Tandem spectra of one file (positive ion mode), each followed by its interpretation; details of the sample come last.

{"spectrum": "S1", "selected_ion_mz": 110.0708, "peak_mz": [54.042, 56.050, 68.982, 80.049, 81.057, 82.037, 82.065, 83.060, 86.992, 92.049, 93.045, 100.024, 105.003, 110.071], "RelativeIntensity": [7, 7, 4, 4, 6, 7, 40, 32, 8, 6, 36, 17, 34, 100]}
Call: Likely formula C5H7N3 ([M+H]+, ion C5H8N3+). RT 120 s.

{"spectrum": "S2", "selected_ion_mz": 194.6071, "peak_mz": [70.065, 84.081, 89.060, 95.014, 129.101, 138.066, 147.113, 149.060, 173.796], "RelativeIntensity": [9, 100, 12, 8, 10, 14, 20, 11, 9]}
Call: No annotation. RT 145 s.

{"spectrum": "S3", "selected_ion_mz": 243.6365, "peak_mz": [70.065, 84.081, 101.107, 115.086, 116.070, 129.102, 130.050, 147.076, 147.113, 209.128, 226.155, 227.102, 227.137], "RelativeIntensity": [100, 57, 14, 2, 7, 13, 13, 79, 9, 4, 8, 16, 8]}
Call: Unassigned. RT 133 s.

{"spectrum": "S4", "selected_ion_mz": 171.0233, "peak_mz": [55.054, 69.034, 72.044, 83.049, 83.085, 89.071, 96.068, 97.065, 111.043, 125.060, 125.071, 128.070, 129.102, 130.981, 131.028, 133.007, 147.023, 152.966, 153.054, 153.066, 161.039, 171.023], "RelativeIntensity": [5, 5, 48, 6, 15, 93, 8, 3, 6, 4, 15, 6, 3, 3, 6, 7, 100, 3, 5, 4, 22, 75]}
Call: Low-mass fragments fit 83.049 C5H7O+, 72.044 C3H6NO+. RT 131 s.

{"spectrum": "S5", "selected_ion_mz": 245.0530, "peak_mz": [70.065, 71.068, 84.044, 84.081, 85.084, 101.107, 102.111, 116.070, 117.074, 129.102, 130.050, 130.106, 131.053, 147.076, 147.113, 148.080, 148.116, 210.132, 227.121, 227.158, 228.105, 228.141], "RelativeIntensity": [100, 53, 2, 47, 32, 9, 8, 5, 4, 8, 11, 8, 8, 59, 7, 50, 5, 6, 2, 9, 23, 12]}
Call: Neutral losses: H3PO4 to 147.076. Low-mass fragments fit 147.076 C5H11N2O3+, 130.050 C5H8NO3+, 70.065 C4H8N+. Possible markers: 70.065 (proline immonium). RT 128 s.

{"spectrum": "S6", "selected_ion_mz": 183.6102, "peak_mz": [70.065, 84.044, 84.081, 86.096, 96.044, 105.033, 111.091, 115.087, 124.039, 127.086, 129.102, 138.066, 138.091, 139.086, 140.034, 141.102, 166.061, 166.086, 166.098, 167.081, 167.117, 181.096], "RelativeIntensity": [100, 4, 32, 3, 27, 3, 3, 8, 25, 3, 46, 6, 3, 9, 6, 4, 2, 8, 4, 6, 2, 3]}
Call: Unassigned. RT 146 s.

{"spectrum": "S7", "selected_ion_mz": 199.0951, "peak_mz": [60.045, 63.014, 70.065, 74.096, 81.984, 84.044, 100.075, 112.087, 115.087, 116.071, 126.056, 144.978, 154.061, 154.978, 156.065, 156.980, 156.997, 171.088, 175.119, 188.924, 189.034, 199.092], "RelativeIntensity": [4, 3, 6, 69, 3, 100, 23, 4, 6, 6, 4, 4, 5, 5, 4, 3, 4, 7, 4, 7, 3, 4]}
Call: Low-mass fragments fit 171.088 C6H11N4O2+, 70.065 C4H8N+. RT 130 s.

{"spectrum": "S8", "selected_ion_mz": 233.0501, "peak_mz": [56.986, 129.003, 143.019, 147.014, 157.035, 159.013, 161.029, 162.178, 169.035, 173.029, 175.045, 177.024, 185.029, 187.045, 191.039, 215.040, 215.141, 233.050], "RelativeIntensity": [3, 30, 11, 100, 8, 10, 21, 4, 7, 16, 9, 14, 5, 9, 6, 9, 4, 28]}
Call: Neutral losses: C2H4O2 to 173.029. Candidate ion formulas, none certain: C8H14N2O2PS+, score 0.12. RT 134 s.

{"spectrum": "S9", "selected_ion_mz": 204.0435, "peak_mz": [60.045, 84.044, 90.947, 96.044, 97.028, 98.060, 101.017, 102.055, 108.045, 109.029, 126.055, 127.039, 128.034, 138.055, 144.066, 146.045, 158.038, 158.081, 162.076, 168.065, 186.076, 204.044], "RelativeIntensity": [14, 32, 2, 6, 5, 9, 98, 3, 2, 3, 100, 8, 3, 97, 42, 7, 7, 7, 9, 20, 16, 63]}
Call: Likely formula C6H9N3O3S ([M+H]+, ion C6H10N3O3S+). Class: Carboxylic acids and derivatives. This scan alone may not settle the call. Estimated probability 0.88. RT 128 s.
Peak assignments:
204.044: precursor
158.038: C5H8N3OS+ (loss of CH2O2)
144.066: C6H10NO3+ (loss of N2S)
126.055: C6H8NO2+ (loss of H2N2OS)
101.017: C3H5N2S+
98.060: C5H8NO+
97.028: C5H5O2+
96.044: C5H6NO+
84.044: C4H6NO+
60.045: C2H6NO+
Candidates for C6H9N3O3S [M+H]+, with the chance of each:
0.11 NC1=NC(C(=O)NCC(=O)O)CS1 (in silico)
0.89 none of these

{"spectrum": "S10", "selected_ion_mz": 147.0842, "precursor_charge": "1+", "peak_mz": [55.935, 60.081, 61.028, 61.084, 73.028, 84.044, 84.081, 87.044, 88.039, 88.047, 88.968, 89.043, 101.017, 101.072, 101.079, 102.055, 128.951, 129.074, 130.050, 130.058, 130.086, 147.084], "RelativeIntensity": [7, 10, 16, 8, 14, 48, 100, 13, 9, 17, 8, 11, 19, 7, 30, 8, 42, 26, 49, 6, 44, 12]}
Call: Likely formula C6H11NO3 ([M+H]+, ion C6H12NO3+). The selected precursor is its M+1 isotope peak. Estimated probability 0.80. RT 119 s.

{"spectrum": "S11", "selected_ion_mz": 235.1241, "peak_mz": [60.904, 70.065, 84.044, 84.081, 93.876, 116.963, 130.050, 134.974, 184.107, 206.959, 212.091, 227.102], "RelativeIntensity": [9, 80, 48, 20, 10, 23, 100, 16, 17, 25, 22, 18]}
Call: Low-mass fragments fit 84.081 C5H10N+, 84.044 C4H6NO+, 70.065 C4H8N+. Possible markers: 84.081 (lysine or pipecolate immonium), 84.044 (glutamate or glutamine fragment), 70.065 (proline immonium). RT 140 s.

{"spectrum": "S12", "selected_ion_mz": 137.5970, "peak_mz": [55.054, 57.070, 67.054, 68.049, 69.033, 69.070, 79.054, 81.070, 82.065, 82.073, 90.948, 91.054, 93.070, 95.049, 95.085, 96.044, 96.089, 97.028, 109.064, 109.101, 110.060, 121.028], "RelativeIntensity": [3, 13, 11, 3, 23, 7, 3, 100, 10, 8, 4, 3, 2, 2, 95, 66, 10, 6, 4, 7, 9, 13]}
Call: Unknown. RT 135 s.

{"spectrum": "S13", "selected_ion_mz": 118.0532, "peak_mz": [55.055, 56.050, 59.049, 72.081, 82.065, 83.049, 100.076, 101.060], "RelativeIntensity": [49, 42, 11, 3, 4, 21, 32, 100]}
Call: Low-mass fragments fit 55.055 C4H7+. RT 132 s.

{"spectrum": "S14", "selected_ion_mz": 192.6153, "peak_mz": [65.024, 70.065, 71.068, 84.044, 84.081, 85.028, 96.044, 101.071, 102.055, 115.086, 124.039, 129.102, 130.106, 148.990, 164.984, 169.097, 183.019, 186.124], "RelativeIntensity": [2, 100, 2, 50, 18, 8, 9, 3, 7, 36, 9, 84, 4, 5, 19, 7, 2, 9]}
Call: Not annotated. RT 143 s.

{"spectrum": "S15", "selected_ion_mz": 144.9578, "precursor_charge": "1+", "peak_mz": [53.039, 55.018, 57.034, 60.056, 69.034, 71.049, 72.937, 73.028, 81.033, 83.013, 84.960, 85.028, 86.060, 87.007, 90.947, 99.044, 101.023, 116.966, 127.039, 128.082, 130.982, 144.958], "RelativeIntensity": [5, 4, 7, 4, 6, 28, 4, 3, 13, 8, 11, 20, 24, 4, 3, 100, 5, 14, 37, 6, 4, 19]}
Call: Unassigned. RT 129 s.

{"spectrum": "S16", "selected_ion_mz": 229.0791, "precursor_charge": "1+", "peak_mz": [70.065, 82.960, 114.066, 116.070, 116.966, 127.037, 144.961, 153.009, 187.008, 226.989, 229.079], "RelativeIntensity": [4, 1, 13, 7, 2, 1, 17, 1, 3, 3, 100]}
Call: The ion is C7H14N2NaO5+. This ion alone may not settle the call. RT 127 s.

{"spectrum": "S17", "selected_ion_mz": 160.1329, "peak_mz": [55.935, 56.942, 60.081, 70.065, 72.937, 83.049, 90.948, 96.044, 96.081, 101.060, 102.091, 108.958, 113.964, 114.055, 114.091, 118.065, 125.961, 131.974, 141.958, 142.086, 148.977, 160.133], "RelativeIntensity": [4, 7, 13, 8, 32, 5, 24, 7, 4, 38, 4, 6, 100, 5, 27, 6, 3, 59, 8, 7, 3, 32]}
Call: Best ion formula, uncertain: C8H18NO2+. Some main peaks are unassigned, so the spectrum may be mixed. RT 139 s.

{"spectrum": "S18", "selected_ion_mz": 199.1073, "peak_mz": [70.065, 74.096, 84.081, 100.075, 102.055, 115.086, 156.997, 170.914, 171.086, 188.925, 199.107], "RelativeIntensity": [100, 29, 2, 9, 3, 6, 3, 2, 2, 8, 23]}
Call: Likely formula C9H14N2O3 ([M+H]+, ion C9H15N2O3+). Class: Carboxylic acids and derivatives. Estimated probability 0.70. RT 145 s.
Peak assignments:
199.107: precursor
115.086: C5H11N2O+ (loss of C4H4O2)
100.075: C5H10NO+ (loss of C4H5NO2)
74.096: C4H12N+
70.065: C4H8N+
Candidates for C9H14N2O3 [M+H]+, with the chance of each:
0.12 O=C(NC1(C(=O)O)CC1)C1CCCN1
0.04 CC=C(NC(=O)C1CCCN1)C(=O)O (in silico)
0.03 N-(2-oxooxolan-3-yl)pyrrolidine-2-carboxamide, O=C(NC1CCOC1=O)C1CCCN1
0.03 O=C(O)C1CCN1C(=O)C1CCCN1 (in silico)
0.78 none of these

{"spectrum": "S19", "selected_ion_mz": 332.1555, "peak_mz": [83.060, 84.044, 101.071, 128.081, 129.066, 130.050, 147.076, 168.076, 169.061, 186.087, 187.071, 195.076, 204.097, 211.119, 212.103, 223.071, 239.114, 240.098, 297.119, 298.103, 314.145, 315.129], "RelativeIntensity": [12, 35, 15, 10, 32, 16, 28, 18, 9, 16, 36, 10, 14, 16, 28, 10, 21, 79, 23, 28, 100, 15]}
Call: [M+H]+ of C12H21N5O6; a weak lead is Gln-Gln-Gly, NC(=O)CCC(N)C(=O)NC(CCC(N)=O)C(=O)NCC(=O)O or something close to it. Estimated probability 0.52. RT 119 s.
Peak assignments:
315.129: C12H19N4O6+ (loss of NH3)
314.145: C12H20N5O5+ (loss of H2O)
297.119: C12H17N4O5+ (loss of H2O + NH3)
240.098: C10H14N3O4+ (loss of C2H8N2O2)
239.114: C10H15N4O3+ (loss of C2H7NO3)
223.071: C10H11N2O4+
212.103: C9H14N3O3+
211.119: C9H15N4O2+
204.097: C7H14N3O4+
195.076: C9H11N2O3+
187.071: C7H11N2O4+
186.087: C7H12N3O3+
169.061: C7H9N2O3+
168.076: C7H10N3O2+
147.076: C5H11N2O3+
130.050: C5H8NO3+
129.066: C5H9N2O2+
128.081: C5H10N3O+
101.071: C4H9N2O+
84.044: C4H6NO+
83.060: C4H7N2+
Candidates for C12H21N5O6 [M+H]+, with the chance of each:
0.35 Gln-Gln-Gly, NC(=O)CCC(N)C(=O)NC(CCC(N)=O)C(=O)NCC(=O)O
0.65 none of these

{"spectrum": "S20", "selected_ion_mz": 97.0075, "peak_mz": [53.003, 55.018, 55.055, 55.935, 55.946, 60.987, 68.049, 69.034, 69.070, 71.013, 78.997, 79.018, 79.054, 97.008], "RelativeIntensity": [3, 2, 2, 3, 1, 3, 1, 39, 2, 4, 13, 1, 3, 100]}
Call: Neutral losses: H2O to 78.997. RT 125 s.

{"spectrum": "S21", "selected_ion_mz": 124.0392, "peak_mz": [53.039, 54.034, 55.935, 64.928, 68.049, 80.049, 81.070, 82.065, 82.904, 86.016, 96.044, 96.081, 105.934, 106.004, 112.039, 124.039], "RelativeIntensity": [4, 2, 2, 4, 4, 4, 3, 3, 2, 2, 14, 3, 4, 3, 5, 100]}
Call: Likely formula C6H5NO2 ([M+H]+, ion C6H6NO2+). Estimated probability 0.88. RT 128 s.
Peak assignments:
124.039: precursor
96.044: C5H6NO+ (loss of CO)
80.049: C5H6N+ (loss of CO2)
68.049: C4H6N+ (loss of C2O2)
54.034: C3H4N+ (loss of C3H2O2)
53.039: C4H5+ (loss of C2HNO2)
Candidates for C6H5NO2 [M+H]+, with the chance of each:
0.33 nicotinic acid, O=C(O)c1cccnc1
0.10 Isonicotinic acid, O=C(O)c1ccncc1
0.57 none of these

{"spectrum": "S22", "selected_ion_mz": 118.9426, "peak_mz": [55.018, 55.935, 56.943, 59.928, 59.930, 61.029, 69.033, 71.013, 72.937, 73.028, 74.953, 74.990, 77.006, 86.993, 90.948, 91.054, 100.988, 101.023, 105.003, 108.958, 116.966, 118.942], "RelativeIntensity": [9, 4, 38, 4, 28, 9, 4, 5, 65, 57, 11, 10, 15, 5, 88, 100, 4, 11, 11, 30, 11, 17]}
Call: Reads as iron adduct ion (FeCH3O3+). Estimated probability 0.97. RT 124 s.

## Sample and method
Organism: Homo sapiens
Method: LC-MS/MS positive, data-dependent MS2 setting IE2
Material: saliva
Dataset: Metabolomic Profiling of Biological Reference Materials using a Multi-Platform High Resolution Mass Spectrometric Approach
Tags: Metabolomics, Biofluid
Accession: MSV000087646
